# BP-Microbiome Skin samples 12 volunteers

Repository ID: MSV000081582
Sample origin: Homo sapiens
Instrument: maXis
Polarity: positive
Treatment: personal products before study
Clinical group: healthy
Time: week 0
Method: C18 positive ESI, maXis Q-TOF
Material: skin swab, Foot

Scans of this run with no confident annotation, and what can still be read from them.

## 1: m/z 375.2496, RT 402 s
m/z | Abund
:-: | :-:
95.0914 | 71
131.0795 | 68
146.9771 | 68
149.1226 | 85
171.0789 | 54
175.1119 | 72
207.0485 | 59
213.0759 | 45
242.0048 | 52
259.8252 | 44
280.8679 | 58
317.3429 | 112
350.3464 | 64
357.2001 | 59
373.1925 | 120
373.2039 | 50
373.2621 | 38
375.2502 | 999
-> Best ion formula, uncertain: C21H36NaO4+. This ion alone may not settle the call.

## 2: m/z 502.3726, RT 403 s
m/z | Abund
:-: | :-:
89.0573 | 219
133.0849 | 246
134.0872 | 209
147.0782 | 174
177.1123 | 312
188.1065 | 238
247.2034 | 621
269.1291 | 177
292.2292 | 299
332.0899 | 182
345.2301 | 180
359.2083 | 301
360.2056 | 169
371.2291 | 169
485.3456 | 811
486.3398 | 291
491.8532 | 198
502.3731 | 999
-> Precursor loses NH3 to 485.3456. Best ion formula, uncertain: C27H52NO7+. A better scan would help confirm this.

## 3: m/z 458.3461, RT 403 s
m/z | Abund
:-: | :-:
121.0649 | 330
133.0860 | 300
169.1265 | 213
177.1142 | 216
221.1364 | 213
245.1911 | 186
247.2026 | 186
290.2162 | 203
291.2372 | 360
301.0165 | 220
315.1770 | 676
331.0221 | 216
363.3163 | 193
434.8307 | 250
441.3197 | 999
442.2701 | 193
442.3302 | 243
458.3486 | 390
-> Precursor loses NH3 to 441.3197. Best ion formula, uncertain: C25H48NO6+. A better scan would help confirm this. Much of the strong signal is not assigned to this ion.

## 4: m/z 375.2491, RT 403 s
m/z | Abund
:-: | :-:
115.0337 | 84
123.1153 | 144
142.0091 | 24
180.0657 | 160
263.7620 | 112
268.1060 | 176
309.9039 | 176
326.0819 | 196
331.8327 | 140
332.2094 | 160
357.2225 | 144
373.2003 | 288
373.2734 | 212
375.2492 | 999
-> Best ion formula, uncertain: C21H36NaO4+. This ion alone may not settle the call. Much of the strong signal is not assigned to this ion.

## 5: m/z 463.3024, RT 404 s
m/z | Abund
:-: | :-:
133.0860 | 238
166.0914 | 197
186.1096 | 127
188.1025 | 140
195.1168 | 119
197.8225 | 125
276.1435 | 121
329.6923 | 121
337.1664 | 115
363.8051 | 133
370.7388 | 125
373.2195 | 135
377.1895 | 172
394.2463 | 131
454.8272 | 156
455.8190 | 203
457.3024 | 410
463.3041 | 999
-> Best ion formula, uncertain: C25H44NaO6+. This ion alone may not settle the call. Much of the strong signal is not assigned to this ion.

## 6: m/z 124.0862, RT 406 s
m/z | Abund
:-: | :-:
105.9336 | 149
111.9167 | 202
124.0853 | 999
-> Best ion formula, uncertain: C6H10N3+. A better scan would help confirm this.

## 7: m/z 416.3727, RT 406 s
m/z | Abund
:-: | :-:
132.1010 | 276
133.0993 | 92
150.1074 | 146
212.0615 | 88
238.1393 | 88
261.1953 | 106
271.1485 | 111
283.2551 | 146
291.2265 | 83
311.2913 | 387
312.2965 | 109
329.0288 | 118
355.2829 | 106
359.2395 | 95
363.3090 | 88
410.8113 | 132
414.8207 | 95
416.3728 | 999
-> Best ion formula, uncertain: C24H50NO4+.

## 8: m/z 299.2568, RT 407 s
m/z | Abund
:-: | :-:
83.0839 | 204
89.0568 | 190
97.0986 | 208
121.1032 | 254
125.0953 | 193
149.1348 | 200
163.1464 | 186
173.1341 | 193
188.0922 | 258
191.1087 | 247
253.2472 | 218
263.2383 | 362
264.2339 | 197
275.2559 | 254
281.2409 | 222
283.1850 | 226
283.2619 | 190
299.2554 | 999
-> Best ion formula, uncertain: C18H35O3+. Much of the strong signal is not assigned to this ion.
